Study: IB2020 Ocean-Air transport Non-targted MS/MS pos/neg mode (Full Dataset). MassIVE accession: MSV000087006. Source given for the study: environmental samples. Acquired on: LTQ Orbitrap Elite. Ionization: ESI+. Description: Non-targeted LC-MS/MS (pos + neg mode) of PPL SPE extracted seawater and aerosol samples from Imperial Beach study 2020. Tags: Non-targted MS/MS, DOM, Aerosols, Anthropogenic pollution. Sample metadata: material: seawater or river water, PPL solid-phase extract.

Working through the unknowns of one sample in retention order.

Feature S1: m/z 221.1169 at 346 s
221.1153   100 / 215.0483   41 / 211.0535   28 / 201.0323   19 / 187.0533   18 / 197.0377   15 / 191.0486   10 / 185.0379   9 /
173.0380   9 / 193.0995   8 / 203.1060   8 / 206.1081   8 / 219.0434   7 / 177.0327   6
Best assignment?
Composition C13H17O3+; not identified further. This scan alone may not settle the call.

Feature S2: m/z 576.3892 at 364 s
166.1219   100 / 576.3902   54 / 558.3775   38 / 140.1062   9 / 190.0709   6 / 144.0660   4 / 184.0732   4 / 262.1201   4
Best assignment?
Best ion formula, uncertain: C33H54NO7+. This scan alone may not settle the call. Estimated probability 0.74.
Assigned peaks: 140.1062 C8H14NO+; 166.1219 C10H16NO+; 190.0709 C7H12NO5+; 558.3775 C33H52NO6+; 576.3902 C33H54NO7+ precursor

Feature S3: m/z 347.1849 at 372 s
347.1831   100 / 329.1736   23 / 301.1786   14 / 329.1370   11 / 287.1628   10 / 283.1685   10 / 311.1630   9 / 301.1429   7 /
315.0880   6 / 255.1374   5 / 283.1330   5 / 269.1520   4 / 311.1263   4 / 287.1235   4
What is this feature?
Likely formula C20H26O5 ([M+H]+, ion C20H27O5+). Estimated probability 0.84.
Assigned peaks: 255.1374 C17H19O2+; 269.1520 C18H21O2+; 283.1685 C19H23O2+; 287.1628 C18H23O3+; 301.1429 C18H21O4+; 301.1786 C19H25O3+; 311.1630 C20H23O3+; 329.1736 C20H25O4+; 347.1831 C20H27O5+ precursor

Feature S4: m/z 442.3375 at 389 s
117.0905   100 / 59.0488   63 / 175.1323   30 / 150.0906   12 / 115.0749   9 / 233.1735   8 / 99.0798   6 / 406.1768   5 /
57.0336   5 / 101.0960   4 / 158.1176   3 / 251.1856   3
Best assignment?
Likely PPG (7), CC(O)COC(C)COC(C)COC(C)COC(C)COC(C)COC(C)CO (C21H44O8, [M+NH4]+). Likely class: Organooxygen compounds. Estimated probability 0.83.
Assigned peaks: 57.0336 C3H5O+; 59.0488 C3H7O+; 99.0798 C6H11O+; 115.0749 C6H11O2+; 117.0905 C6H13O2+; 150.0906 C9H12NO+; 175.1323 C9H19O3+; 233.1735 C12H25O4+
Chance of each structure for C21H44O8 [M+NH4]+: PPG (7), CC(O)COC(C)COC(C)COC(C)COC(C)COC(C)COC(C)CO: 83%; CC(O)COCC(C)OCC(C)OCC(C)OCC(C)OCC(C)OCC(C)O: 3%; not listed: 14%

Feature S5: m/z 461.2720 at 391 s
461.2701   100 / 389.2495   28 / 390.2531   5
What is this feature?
Likely formula C21H42O9 ([M+Na]+, ion C21H42NaO9+). This scan alone may not settle the call. Estimated probability 0.92.
Assigned peaks: 389.2495 C18H38NaO7+; 461.2701 C21H42NaO9+ precursor
Chance of each structure for C21H42O9 [M+Na]+: CCCCCCOCCOCCOCCOCCOCCOCCOCCC(=O)O: 42%; CC(O)COC(C)COC(C)COC(C)COC(C)COC(C)COCCC(=O)O: 6%; not listed: 52%

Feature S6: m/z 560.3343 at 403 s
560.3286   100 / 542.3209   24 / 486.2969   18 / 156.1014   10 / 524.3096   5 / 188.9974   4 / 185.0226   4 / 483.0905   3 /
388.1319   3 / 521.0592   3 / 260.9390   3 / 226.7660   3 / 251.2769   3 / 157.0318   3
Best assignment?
Precursor loses H2O to 542.3209. By mass alone: 156.1014 C8H14NO2+.

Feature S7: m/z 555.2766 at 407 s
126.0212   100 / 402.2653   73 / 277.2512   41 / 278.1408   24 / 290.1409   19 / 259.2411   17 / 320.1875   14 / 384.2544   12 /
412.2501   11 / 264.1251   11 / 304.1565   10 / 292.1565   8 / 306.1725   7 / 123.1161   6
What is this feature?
Likely formula C24H46N2O8S2 ([M+H]+, ion C24H47N2O8S2+). Estimated probability 0.75.
Assigned peaks: 123.1161 C9H15+; 126.0212 C2H8NO3S+; 259.2411 C19H31+; 264.1251 C11H22NO4S+; 277.2512 C19H33O+; 278.1408 C12H24NO4S+; 290.1409 C13H24NO4S+; 292.1565 C13H26NO4S+; 304.1565 C14H26NO4S+; 306.1725 C14H28NO4S+; 320.1875 C15H30NO4S+; 384.2544 C21H38NO3S+; 402.2653 C21H40NO4S+; 412.2501 C22H38NO4S+

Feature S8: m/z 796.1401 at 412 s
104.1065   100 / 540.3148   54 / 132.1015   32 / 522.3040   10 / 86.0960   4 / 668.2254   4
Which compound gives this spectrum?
By mass alone: 132.1015 C6H14NO2+, 104.1065 C5H14NO+. Commonly read as 104.1065 (choline), though other structures fit.
